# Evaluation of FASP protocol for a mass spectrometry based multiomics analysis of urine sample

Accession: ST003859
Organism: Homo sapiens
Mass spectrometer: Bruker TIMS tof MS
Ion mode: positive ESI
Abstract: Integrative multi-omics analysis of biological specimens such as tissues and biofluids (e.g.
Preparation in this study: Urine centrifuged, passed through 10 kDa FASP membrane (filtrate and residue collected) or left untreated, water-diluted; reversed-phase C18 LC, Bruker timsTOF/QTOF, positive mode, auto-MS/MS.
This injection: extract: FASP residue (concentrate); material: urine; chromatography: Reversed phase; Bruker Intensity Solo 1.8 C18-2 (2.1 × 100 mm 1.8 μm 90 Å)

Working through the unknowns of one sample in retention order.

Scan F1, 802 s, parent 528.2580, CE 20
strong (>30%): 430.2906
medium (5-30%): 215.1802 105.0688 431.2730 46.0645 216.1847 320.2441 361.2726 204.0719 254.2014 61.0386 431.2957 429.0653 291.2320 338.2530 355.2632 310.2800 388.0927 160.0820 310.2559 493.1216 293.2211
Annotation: Fragments with one fitting formula: 105.0688 C8H9+, 46.0645 C2H8N+. Formula: undetermined. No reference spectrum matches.

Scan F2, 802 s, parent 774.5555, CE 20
strong (>30%): 184.0719 [C5H15NO4P+] 756.5468 [C42H79NO8P+ (H2O lost)]
medium (5-30%): 757.5434 44.0502 274.1397 [C9H25NO6P+] 758.5541 339.2486 125.0000 577.5052 502.1923 144.0644 [C6H10NO3+] 443.2014 265.2524 496.3438 409.2203 762.6241 339.2833 603.5258 772.6353 355.1478 125.0950 [C8H13O+] 591.9594
Annotation: Tentatively the lipid PC 34:2;O (C42H80NO9P, [M+H]+).

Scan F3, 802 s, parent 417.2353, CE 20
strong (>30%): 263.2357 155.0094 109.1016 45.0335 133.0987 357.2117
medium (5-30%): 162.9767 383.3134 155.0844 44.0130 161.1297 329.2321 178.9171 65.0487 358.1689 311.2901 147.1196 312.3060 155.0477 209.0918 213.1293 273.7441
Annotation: Fragments with one fitting formula: 155.0844 C12H11+, 45.0335 C2H5O+. Formula: undetermined. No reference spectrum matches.

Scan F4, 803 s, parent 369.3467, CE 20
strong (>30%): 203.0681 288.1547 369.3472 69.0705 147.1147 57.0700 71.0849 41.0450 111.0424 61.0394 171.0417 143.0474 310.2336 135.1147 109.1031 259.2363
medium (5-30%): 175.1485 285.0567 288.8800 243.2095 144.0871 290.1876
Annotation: Fragments with one fitting formula: 71.0849 C5H11+, 57.0700 C4H9+. Formula: undetermined. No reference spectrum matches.

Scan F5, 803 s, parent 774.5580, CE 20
strong (>30%): 184.0716 [C5H15NO4P+] 756.5499 [C42H79NO8P+ (H2O lost)]
medium (5-30%): 185.0753 757.5500 265.2476 123.1183 343.1799 318.1030 154.0155 754.5677 641.5954 765.5227 453.2786 752.5701 603.5240 756.6388 339.2836 650.3754 712.0527 772.5712
weak (<5%): 467.2593 772.6468
Annotation: Ion formula probably C42H81NO9P+. The spectrum may be mixed.

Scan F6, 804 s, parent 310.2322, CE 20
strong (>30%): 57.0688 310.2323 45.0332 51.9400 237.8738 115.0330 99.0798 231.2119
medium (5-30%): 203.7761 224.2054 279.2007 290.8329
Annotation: Ion formula probably C16H33NNaO3+. Another ion of the same compound would help confirm this.

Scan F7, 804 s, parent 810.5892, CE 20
strong (>30%): 184.0715 [C5H15NO4P+]
medium (5-30%): 810.5876 [C46H85NO8P+ (precursor)] 86.0948 [C5H12N+] 808.5806
weak (<5%): 626.5786 80.9980 627.5865 808.6520
Annotation: Ion C46H85NO8P+, likely [M+H]+ of C46H84NO8P; structure open.

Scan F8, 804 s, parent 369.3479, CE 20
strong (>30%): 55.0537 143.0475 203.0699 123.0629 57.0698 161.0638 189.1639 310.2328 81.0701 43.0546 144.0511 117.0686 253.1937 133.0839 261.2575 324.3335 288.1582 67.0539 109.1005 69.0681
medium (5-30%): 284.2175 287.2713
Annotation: Ion formula probably C27H45+. Much of the strong signal is not assigned to this ion.

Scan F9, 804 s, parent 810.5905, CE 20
strong (>30%): 184.0714 [C5H15NO4P+]
medium (5-30%): 810.5878 [C46H85NO8P+ (precursor)] 124.9979 [C2H6O4P+] 808.5709
weak (<5%): 185.0718 146.9833 166.0621 603.5259 796.7006 162.9526 245.0147
Annotation: Ion C46H85NO8P+, likely [M+H]+ of C46H84NO8P; structure open. A better scan would help confirm this.

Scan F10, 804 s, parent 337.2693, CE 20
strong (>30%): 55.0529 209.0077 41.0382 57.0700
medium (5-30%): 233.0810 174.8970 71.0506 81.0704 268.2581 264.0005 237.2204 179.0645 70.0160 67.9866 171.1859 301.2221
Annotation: Ion formula probably C21H37O3+. A better scan would help confirm this.

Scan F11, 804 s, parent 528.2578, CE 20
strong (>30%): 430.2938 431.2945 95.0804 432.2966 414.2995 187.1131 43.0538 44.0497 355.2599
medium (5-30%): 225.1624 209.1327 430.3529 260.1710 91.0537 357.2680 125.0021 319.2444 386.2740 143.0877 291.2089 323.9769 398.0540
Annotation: Ion formula probably C26H42NO8S+.

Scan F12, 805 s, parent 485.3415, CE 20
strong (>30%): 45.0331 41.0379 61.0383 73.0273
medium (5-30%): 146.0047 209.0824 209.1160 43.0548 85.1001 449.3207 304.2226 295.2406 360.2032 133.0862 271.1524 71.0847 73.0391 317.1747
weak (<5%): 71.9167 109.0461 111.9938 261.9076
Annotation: Precursor loses 2 H2O to 449.3207. Fragments with one fitting formula: 85.1001 C6H13+, 73.0391 C2H5N2O+, 73.0273 C3H5O2+, 71.0847 C5H11+, 45.0331 C2H5O+, 41.0379 C3H5+. Formula: undetermined. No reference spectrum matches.

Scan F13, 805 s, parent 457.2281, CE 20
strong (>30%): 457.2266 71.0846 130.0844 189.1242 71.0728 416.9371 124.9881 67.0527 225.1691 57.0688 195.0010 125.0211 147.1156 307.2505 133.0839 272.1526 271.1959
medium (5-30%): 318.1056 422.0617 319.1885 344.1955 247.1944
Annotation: Fragments with one fitting formula: 147.1156 C11H15+, 71.0846 C5H11+. Formula: undetermined. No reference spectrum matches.

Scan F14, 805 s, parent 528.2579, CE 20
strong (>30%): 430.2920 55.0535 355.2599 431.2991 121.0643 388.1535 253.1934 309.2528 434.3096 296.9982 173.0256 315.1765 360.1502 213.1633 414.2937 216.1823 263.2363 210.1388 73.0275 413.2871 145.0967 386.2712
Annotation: Fragments with one fitting formula: 121.0643 C8H9O+, 73.0275 C3H5O2+, 55.0535 C4H7+. Formula: undetermined. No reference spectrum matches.

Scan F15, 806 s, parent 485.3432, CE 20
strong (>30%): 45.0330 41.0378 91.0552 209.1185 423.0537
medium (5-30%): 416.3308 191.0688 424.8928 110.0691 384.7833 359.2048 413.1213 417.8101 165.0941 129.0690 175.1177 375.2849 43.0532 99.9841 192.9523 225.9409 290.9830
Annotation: Fragments with one fitting formula: 129.0690 C10H9+, 45.0330 C2H5O+, 41.0378 C3H5+. Formula: undetermined. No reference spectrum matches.

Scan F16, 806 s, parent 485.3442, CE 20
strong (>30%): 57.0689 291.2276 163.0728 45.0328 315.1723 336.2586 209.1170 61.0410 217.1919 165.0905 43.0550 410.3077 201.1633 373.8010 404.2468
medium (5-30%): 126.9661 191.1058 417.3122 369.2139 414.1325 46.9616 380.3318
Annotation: Fragments with one fitting formula: 57.0689 C4H9+, 45.0328 C2H5O+. Formula: undetermined. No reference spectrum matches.

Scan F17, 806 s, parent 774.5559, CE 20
strong (>30%): 184.0720 [C5H15NO4P+]
medium (5-30%): 756.5480 [C42H79NO8P+ (H2O lost)] 757.5520 60.0809 [C3H10N+] 264.2652 175.0692 339.2863 [C21H39O3+] 464.3839 [C25H55NO4P+] 605.5533 772.5746 444.0139 756.6071 185.0789 [C9H13O4+] 688.4308 375.1761 [C14H32O9P+] 534.2783 [C25H45NO9P+] 652.4391 634.5881 513.3729
weak (<5%): 286.9036 718.1298 443.2480
Annotation: Likely the lipid PC 34:2;O (C42H80NO9P, [M+H]+).

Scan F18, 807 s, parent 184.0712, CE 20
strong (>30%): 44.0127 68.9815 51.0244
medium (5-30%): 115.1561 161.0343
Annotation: Composition C5H15NO4P+; not identified further. May be an in-source fragment.

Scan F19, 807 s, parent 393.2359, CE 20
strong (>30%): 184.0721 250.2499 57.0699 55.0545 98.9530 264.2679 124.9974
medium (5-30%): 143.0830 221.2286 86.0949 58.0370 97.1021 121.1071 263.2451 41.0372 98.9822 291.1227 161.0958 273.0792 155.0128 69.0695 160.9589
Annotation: Fragments with one fitting formula: 69.0695 C5H9+, 57.0699 C4H9+. Formula: undetermined. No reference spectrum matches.

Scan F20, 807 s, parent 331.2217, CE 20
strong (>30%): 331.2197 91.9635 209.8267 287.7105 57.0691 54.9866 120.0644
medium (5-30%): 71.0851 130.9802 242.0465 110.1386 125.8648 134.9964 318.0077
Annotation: Fragments with one fitting formula: 120.0644 C4H10NO3+, 71.0851 C5H11+, 57.0691 C4H9+. Formula: undetermined. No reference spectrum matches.

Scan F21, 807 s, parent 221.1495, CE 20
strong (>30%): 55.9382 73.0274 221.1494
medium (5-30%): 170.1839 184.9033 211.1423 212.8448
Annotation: Ion formula probably C12H22NaO2+. A better scan would help confirm this. Much of the strong signal is not assigned to this ion.

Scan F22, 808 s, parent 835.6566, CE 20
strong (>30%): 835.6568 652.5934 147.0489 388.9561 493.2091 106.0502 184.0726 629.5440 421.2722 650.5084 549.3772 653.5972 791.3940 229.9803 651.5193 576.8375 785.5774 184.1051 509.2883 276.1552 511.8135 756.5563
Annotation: Ion formula probably C47H93N2NaO6P+. Another ion of the same compound would help confirm this.
